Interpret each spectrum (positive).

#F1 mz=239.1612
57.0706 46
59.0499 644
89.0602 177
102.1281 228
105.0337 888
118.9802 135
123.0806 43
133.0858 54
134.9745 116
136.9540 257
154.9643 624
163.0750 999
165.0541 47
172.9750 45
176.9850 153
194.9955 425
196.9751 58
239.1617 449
Tentative composition C12H24NaO3+. The call may need more than this one scan. Some main peaks are unassigned, so the spectrum may be mixed. The spectrum may be mixed. RT 7.4 min. CE 30.

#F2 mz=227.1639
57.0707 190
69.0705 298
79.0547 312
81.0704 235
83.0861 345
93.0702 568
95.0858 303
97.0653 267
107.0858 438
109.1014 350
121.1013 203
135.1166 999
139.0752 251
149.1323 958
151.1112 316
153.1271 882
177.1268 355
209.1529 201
Ion C13H23O3+, likely [M+H]+ of C13H22O3; structure open. (p = 0.79). RT 7.2 min. CE 30.
Chance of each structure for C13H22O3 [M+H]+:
- Methyl dihydrojasmonate, CCCCCC1C(=O)CCC1CC(=O)OC: 0.44
- something else: 0.56
Peak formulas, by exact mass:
- 153.1271 C10H17O+ (loss of C3H6O2)
- 151.1112 C10H15O+ (loss of C3H8O2)
- 149.1323 C11H17+ (loss of C2H6O3)
- 139.0752 C8H11O2+ (loss of C5H12O)
- 135.1166 C10H15+ (loss of C3H8O3)
- 121.1013 C9H13+ (loss of C4H10O3)
- 109.1014 C8H13+ (loss of C5H10O3)
- 107.0858 C8H11+ (loss of C5H12O3)
- 97.0653 C6H9O+ (loss of C7H14O2)
- 95.0858 C7H11+ (loss of C6H12O3)
- 93.0702 C7H9+ (loss of C6H14O3)
- 83.0861 C6H11+ (loss of C7H12O3)
- 81.0704 C6H9+ (loss of C7H14O3)
- 79.0547 C6H7+ (loss of C7H16O3)
- 69.0705 C5H9+ (loss of C8H14O3)
- 57.0707 C4H9+ (loss of C9H14O3)

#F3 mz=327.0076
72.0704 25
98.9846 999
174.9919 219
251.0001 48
Tentative composition C9H19Cl3O4P+. RT 7.2 min. CE 30.

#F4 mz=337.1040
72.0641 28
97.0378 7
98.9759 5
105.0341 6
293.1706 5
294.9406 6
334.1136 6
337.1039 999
Ion formula C18H18NaO5+; adduct and structure open. This ion alone may not settle the call. RT 7.3 min. CE 30.

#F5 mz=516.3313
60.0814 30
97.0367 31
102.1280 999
Low-mass fragments fit 102.1280 C6H16N+. Tentative formulas, best first: C30H46NO6+ (score 0.88, explains 63%). RT 7.4 min. CE 30.

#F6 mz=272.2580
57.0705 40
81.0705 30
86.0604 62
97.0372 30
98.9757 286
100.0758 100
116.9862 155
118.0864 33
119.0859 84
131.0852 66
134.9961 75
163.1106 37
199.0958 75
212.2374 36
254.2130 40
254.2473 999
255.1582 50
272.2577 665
Ion C16H34NO2+, likely [M+H]+ of C16H33NO2; structure open. RT 7.2 min. CE 30.

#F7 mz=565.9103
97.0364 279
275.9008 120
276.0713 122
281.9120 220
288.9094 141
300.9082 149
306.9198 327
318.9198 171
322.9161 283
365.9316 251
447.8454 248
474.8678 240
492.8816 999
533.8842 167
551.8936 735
Likely inorganic or metal-containing ion. (p = 0.80). RT 7.2 min. CE 30.

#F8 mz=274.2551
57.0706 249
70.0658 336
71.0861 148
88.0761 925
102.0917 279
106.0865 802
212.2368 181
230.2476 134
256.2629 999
Tentative composition C16H34NO2+. What was isolated is the M+2 isotope of that ion. (p = 0.87) The spectrum may be mixed. RT 7.2 min. CE 30.

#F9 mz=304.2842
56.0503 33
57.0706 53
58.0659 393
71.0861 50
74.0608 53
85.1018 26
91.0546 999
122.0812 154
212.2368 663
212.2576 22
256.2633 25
Tentatively N,N-bis(2-hydroxyethyl)tridecan-1-amine oxide, CCCCCCCCCCCCC[N+]([O-])(CCO)CCO or a related isomer (C17H37NO3, [M+H]+). (p = 0.52) The spectrum may be mixed. RT 7.5 min. CE 30.
Chance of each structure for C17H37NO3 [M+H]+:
- N,N-bis(2-hydroxyethyl)tridecan-1-amine oxide, CCCCCCCCCCCCC[N+]([O-])(CCO)CCO: 0.52
- something else: 0.48
Peak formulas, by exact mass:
- 212.2368 C14H30N+ (loss of C3H8O3)
- 122.0812 C4H12NO3+ (loss of C13H26)
- 91.0546 C7H7+
- 74.0608 C3H8NO+
- 71.0861 C5H11+
- 58.0659 C3H8N+
- 57.0706 C4H9+

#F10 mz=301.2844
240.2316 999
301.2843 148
Ion formula C17H37N2O2+; adduct and structure open. RT 7.4 min. CE 30.

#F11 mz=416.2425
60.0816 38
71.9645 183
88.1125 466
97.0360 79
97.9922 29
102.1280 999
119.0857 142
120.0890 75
Low-mass fragments fit 119.0857 C9H11+, 102.1280 C6H16N+, 88.1125 C5H14N+. Tentative formulas, best first: C24H34NO5+ (score 0.74, explains 60%). RT 7.3 min. CE 30.

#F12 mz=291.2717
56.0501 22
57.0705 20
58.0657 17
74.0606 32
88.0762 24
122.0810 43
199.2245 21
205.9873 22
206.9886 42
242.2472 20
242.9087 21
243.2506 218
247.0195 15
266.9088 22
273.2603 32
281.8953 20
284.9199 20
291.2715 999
Low-mass fragments fit 88.0762 C4H10NO+, 74.0606 C3H8NO+, 58.0657 C3H8N+. RT 7.3 min. CE 30.

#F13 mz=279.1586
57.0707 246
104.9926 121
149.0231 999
Tentatively Dibutyl phthalate, CCCCOC(=O)c1ccccc1C(=O)OCCCC or a related isomer (C16H22O4, [M+H]+). Class: Benzene and substituted derivatives. (p = 0.52). RT 7.5 min. CE 30.
Chance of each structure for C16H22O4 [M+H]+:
- Dibutyl phthalate, CCCCOC(=O)c1ccccc1C(=O)OCCCC: 0.52
- Diisobutyl phthalate, CC(C)COC(=O)c1ccccc1C(=O)OCC(C)C: 0.15
- something else: 0.33
Peak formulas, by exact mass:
- 149.0231 C8H5O3+ (loss of C8H18O)
- 57.0707 C4H9+

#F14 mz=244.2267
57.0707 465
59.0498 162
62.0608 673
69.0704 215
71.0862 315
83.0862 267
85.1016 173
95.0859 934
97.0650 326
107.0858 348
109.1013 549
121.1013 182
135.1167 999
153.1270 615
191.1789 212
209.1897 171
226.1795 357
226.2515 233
Ion formula C14H30NO2+; adduct and structure open. (p = 0.94) The spectrum may be mixed. RT 7.5 min. CE 30.
Peak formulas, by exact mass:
- 209.1897 C14H25O+ (loss of H2O + NH3)
- 191.1789 C14H23+ (loss of 2 H2O + NH3)
- 121.1013 C9H13+ (loss of C5H17NO2)
- 109.1013 C8H13+ (loss of C6H17NO2)
- 107.0858 C8H11+ (loss of C6H19NO2)
- 97.0650 C6H9O+ (loss of C8H21NO)
- 95.0859 C7H11+ (loss of C7H19NO2)
- 85.1016 C6H13+ (loss of C8H17NO2)
- 83.0862 C6H11+ (loss of C8H19NO2)
- 71.0862 C5H11+ (loss of C9H19NO2)
- 69.0704 C5H9+ (loss of C9H21NO2)
- 59.0498 C3H7O+ (loss of C11H23NO)
- 57.0707 C4H9+ (loss of C10H21NO2)

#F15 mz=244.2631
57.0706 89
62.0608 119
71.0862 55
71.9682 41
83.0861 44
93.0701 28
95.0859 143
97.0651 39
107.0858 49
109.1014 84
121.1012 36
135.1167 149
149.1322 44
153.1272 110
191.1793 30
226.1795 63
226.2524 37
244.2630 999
Ion C15H34NO+, likely [M+H]+ of C15H33NO; structure open. RT 7.5 min. CE 30.

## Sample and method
Sample origin: Mus musculus
Acquired on: Thermo Q Exactive Plus Orbitrap
This injection: strain: N2A Piezo1 knockout cell line; material: Neuro2A cells; method: positive ionization, reversed phase lipidomics; time: 48 hours after transfection; chromatography: Reversed phase; Agilent InfinityLab Poroshell 120 EC-C18 (100 x 3mm,2.7um)
Data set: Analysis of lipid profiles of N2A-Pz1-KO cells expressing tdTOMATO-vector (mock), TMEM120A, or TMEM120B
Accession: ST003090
